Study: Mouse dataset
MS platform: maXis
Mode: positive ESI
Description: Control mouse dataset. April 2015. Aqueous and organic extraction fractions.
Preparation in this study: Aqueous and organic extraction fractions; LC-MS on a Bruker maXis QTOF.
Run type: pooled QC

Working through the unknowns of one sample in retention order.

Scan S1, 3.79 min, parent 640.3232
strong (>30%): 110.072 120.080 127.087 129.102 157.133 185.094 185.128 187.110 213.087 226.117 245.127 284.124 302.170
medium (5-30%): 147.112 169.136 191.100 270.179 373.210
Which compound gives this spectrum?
Small ions: 147.112 C6H15N2O2+, 127.087 C6H11N2O+, 120.080 C8H10N+.

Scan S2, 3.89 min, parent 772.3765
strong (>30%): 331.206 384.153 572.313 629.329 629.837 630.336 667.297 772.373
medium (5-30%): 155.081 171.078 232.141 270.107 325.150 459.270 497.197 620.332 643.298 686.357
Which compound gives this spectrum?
Not annotated.

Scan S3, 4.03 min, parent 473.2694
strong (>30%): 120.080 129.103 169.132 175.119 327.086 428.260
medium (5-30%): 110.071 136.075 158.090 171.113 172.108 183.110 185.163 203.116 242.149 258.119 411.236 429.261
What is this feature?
Small ions: 120.080 C8H10N+.

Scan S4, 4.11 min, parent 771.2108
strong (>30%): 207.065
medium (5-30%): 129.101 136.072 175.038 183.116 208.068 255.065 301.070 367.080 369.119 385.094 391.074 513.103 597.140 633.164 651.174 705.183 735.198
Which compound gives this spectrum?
Best ion formula, uncertain: C37H39O18+.
Annotated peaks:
- 175.038: C10H7O3+
- 183.116: C14H15+
- 207.065: C11H11O4+
- 255.065: C15H11O4+
- 301.070: C16H13O6+
- 367.080: C20H15O7+
- 369.119: C17H21O9+
- 385.094: C13H21O13+
- 513.103: C25H21O12+
- 597.140: C26H29O16+
- 633.164: C26H33O18+
- 705.183: C36H33O15+

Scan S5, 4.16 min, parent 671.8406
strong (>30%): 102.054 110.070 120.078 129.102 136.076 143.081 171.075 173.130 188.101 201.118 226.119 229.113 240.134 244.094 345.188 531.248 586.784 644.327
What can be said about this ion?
Small ions: 143.081 C6H11N2O2+, 110.070 C5H8N3+, 102.054 C4H8NO2+.

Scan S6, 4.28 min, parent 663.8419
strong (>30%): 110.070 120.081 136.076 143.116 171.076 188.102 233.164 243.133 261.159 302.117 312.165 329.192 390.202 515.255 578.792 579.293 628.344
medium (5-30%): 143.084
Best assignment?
Small ions: 143.084 C11H11+, 136.076 C8H10NO+, 120.081 C8H10N+.

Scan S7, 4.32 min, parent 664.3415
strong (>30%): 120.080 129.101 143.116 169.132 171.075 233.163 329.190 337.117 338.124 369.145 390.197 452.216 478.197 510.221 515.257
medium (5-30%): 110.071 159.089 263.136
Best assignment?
Small ions: 171.075 C7H11N2O3+, 120.080 C8H10N+.

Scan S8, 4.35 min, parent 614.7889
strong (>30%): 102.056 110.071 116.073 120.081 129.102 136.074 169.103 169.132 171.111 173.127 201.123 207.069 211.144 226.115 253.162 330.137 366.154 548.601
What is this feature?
Small ions: 120.081 C8H10N+, 102.056 C4H8NO2+.

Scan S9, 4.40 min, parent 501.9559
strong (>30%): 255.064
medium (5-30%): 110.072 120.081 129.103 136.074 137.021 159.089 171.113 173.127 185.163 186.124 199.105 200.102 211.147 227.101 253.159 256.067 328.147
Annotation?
Small ions: 120.081 C8H10N+.

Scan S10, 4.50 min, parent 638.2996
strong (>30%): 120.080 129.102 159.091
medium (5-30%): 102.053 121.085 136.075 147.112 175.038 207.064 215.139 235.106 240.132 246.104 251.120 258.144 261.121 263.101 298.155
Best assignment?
Small ions: 159.091 C10H11N2+, 120.080 C8H10N+.

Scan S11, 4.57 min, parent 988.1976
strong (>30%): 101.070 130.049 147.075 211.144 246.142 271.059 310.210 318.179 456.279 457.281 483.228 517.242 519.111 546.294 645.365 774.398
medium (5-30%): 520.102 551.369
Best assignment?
Small ions: 147.075 C5H11N2O3+, 130.049 C5H8NO3+, 101.070 C4H9N2O+.

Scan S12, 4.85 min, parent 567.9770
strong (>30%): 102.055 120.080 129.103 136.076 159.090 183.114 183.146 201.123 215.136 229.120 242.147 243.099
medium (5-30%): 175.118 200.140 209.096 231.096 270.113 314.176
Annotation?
Small ions: 136.076 C8H10NO+, 120.080 C8H10N+, 102.055 C4H8NO2+.

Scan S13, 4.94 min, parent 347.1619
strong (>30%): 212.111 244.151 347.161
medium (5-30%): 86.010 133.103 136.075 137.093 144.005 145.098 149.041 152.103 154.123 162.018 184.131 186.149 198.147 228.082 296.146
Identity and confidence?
Unknown.

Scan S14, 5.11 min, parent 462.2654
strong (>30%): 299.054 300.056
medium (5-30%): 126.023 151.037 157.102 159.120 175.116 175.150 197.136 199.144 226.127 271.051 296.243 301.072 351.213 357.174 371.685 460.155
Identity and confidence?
No confident match or formula.

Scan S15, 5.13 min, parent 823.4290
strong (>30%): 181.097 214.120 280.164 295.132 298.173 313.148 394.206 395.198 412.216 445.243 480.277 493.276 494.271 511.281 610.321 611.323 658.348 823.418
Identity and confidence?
Not annotated.

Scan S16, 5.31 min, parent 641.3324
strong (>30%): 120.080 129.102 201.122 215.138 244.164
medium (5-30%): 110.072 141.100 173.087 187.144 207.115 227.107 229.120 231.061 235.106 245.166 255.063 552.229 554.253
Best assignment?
Small ions: 120.080 C8H10N+.

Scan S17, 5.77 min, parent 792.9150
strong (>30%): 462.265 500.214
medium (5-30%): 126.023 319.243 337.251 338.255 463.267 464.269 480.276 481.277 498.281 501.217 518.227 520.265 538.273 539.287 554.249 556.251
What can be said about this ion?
No annotation.

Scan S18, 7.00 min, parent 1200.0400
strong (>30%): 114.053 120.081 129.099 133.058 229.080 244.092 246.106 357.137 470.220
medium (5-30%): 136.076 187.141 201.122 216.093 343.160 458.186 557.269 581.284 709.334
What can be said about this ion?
Small ions: 136.076 C8H10NO+, 120.081 C8H10N+.

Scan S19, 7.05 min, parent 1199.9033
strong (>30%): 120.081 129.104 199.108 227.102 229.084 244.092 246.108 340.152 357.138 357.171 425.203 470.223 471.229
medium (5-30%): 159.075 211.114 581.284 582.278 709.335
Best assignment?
Small ions: 159.075 C6H11N2O3+, 120.081 C8H10N+.

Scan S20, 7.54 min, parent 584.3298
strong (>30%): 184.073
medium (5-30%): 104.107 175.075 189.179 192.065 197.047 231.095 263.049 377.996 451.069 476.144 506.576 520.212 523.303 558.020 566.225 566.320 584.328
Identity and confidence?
Best ion formula, uncertain: C30H51NO8P+. A better scan would help confirm this.

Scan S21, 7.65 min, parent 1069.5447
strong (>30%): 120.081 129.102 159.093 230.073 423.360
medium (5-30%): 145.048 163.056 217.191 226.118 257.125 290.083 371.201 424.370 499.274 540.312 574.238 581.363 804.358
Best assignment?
Small ions: 120.081 C8H10N+.

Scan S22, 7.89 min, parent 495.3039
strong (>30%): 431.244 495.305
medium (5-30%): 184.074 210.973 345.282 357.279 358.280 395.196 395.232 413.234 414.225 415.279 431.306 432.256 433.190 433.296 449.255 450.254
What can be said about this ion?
Best ion formula, uncertain: C29H44NaO5+. This ion alone may not settle the call.

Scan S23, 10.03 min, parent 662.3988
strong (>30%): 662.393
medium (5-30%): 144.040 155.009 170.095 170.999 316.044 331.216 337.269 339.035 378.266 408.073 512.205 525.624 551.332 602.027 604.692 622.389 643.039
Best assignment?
Likely Enniatin B, CC(C)C1OC(=O)C(C(C)C)N(C)C(=O)C(C(C)C)OC(=O)C(C(C)C)N(C)C(=O)C(C(C)C)OC(=O)C(C(C)C)N(C)C1=O or a close isomer (C33H57N3O9, [M+Na]+). A better scan would help confirm this.
Chance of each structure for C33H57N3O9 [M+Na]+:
- Enniatin B, CC(C)C1OC(=O)C(C(C)C)N(C)C(=O)C(C(C)C)OC(=O)C(C(C)C)N(C)C(=O)C(C(C)C)OC(=O)C(C(C)C)N(C)C1=O, p=40%
- something else, p=60%
Annotated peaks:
- 144.040: C4H6N3O3+
- 170.095: C12H12N+
- 316.044: C15H10NO7+
- 331.216: C23H27N2+
- 622.389: C32H57NNaO9+
- 662.393: precursor

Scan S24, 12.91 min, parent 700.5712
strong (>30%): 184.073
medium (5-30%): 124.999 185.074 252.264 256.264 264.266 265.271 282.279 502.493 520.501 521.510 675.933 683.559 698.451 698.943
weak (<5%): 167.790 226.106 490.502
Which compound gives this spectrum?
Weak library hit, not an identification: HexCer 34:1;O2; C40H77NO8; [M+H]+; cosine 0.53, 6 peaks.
